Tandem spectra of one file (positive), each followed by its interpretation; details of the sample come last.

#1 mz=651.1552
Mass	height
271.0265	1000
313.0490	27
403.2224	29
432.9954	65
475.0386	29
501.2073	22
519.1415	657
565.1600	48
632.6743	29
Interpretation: Composition C29H31O17+; not identified further. A better scan would help confirm this. Some main peaks are unassigned, so the spectrum may be mixed. Eluted at 91.9 min. CE 35.

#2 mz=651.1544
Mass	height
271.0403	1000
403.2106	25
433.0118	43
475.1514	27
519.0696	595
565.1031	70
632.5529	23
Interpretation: Composition C29H31O17+; not identified further. A better scan would help confirm this. Eluted at 92.0 min. CE 35.

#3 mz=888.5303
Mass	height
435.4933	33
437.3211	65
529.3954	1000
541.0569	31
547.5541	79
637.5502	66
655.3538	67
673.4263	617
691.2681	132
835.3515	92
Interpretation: Tentative composition C45H78NO16+. Eluted at 92.1 min. CE 35.
Peaks: 655.3538 C30H55O15+; 437.3211 C33H41+

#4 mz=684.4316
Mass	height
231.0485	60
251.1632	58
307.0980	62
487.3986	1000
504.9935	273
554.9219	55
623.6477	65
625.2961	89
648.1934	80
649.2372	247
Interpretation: Ranked ion formulas (unconfirmed): C36H62NO11+, score 0.11. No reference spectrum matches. Eluted at 92.3 min. CE 35.

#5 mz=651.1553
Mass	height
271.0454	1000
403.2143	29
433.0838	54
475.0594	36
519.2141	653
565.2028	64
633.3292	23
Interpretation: Composition C29H31O17+; not identified further. A better scan would help confirm this. Eluted at 92.4 min. CE 35.
Peaks: 433.0838 C13H21O16+; 271.0454 C11H11O8+

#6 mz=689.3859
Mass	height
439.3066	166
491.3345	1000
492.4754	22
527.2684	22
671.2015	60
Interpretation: Ranked ion formulas (unconfirmed): C33H57N2O13+, score 0.16. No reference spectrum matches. Eluted at 92.6 min. CE 35.

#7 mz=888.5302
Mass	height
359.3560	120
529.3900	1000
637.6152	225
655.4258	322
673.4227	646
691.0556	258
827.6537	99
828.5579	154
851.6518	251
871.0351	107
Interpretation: Tentative composition C45H78NO16+. Eluted at 92.6 min. CE 35.
Peaks: 655.4258 C32H63O13+; 529.3900 C33H53O5+; 359.3560 C25H45N+•

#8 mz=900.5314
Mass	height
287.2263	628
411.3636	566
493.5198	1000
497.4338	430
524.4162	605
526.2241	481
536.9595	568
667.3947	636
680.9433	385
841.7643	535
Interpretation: Tentative composition C46H78NO16+. Eluted at 92.7 min. CE 35.

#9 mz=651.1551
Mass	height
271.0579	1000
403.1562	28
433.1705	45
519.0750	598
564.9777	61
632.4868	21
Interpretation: Tentative composition C29H31O17+. Eluted at 92.8 min. CE 35.

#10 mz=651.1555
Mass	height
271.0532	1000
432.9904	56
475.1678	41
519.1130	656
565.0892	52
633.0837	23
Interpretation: Composition C29H31O17+; not identified further. A better scan would help confirm this. Eluted at 92.9 min. CE 35.
Peaks: 519.1130 C24H23O13+; 432.9904 C14H9O16+

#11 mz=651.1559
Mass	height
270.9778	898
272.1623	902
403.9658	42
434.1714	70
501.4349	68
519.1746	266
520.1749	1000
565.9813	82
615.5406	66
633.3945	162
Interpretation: Composition C29H31O17+; not identified further. A better scan would help confirm this. Eluted at 93.0 min. CE 35.

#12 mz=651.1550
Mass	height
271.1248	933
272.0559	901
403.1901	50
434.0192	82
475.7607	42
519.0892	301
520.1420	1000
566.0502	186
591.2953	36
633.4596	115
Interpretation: Composition C29H31O17+; not identified further. A better scan would help confirm this. Some main peaks are unassigned, so the spectrum may be mixed. Eluted at 93.0 min. CE 35.

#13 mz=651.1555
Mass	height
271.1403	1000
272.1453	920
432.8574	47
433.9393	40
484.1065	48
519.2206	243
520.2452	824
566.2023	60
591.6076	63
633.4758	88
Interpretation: Composition C29H31O17+; not identified further. A better scan would help confirm this. Some main peaks are unassigned, so the spectrum may be mixed. Eluted at 93.1 min. CE 35.

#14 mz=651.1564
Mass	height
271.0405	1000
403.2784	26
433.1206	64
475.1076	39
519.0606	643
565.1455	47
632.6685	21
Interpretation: Composition C29H31O17+; not identified further. A better scan would help confirm this. Eluted at 93.2 min. CE 35.

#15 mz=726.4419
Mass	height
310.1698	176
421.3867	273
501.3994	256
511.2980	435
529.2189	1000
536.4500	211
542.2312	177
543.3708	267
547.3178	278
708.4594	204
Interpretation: Tentative composition C38H64NO12+. A better scan would help confirm this. Eluted at 93.5 min. CE 35.

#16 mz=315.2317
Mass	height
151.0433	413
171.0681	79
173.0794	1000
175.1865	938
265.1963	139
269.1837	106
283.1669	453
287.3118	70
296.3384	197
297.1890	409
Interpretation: Composition C21H31O2+; not identified further. A better scan would help confirm this. Some main peaks are unassigned, so the spectrum may be mixed. The spectrum may be mixed. Eluted at 93.6 min. CE 35.

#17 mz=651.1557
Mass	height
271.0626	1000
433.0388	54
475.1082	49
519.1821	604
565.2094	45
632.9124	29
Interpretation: Ranked ion formulas (unconfirmed): C21H37N2O17P2+, score 0.30; C24H38NaO15P2+, score 0.09. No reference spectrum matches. Eluted at 93.7 min. CE 35.

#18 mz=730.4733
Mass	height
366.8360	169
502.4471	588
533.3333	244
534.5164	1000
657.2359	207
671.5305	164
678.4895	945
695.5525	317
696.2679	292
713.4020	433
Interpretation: Tentative composition C38H68NO12+. Some main peaks are unassigned, so the spectrum may be mixed. Eluted at 93.8 min. CE 35.

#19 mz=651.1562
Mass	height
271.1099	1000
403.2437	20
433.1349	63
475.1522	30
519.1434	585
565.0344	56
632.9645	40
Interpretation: Composition C29H31O17+; not identified further. A better scan would help confirm this. Eluted at 94.2 min. CE 35.

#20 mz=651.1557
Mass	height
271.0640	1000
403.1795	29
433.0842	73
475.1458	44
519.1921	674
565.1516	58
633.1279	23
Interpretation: Composition C29H31O17+; not identified further. A better scan would help confirm this. Eluted at 94.2 min. CE 35.

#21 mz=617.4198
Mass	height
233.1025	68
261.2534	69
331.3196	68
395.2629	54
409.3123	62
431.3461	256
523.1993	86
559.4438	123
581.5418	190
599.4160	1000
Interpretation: Tentative composition C40H57O5+. Eluted at 94.4 min. CE 35.

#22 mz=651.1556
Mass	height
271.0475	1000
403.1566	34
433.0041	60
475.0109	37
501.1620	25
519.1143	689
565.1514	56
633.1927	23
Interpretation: Neutral losses: C5H8O4 to 519.1143. Ranked ion formulas (unconfirmed): C21H37N2O17P2+, score 0.36. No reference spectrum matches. Eluted at 94.6 min. CE 35.

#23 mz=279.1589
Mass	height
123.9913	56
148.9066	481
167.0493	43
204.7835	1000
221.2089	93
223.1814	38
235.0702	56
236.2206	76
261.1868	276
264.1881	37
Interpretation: Composition C16H23O4+; not identified further. A better scan would help confirm this. Some main peaks are unassigned, so the spectrum may be mixed. Eluted at 94.7 min. CE 35.

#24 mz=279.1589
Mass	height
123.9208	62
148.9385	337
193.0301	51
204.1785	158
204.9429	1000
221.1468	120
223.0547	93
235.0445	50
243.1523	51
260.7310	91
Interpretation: Tentative composition C16H23O4+. Some main peaks are unassigned, so the spectrum may be mixed. Eluted at 94.7 min. CE 35.

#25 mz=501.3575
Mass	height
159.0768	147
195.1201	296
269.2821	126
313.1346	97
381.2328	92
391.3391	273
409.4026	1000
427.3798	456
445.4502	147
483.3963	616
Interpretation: Composition C31H49O5+; not identified further. A better scan would help confirm this. Some main peaks are unassigned, so the spectrum may be mixed. Eluted at 94.7 min. CE 35.

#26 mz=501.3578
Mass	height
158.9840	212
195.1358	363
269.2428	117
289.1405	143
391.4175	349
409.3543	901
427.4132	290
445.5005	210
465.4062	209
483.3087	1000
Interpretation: Composition C31H49O5+; not identified further. A better scan would help confirm this. Some main peaks are unassigned, so the spectrum may be mixed. Eluted at 94.8 min. CE 35.

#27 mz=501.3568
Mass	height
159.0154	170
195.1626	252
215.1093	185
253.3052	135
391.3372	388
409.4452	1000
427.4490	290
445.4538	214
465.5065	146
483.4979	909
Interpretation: Tentative composition C31H49O5+. Some main peaks are unassigned, so the spectrum may be mixed. Eluted at 94.8 min. CE 35.

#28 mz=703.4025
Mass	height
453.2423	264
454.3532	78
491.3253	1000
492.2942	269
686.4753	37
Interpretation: Ranked ion formulas (unconfirmed): C34H59N2O13+, score 0.08. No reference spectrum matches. Eluted at 94.8 min. CE 35.

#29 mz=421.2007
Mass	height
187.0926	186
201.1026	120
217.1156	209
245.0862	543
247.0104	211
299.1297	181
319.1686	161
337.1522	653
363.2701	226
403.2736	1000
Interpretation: Tentative composition C26H29O5+. A better scan would help confirm this. Some main peaks are unassigned, so the spectrum may be mixed. Eluted at 94.9 min. CE 35.

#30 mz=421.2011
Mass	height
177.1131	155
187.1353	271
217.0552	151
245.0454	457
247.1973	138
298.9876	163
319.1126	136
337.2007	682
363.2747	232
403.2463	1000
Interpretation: Tentative composition C26H29O5+. A better scan would help confirm this. Some main peaks are unassigned, so the spectrum may be mixed. Eluted at 95.0 min. CE 35.

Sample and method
Listed for the study as a whole: Petroselinum crispum, blank sample
MS platform: LTQ-FT (Thermo Fisher Scientific)
Run details: treatment: greenhouse grown; tissue: shoot; organism: Petroselinum crispum
Study: LC-MS analysis of parsley
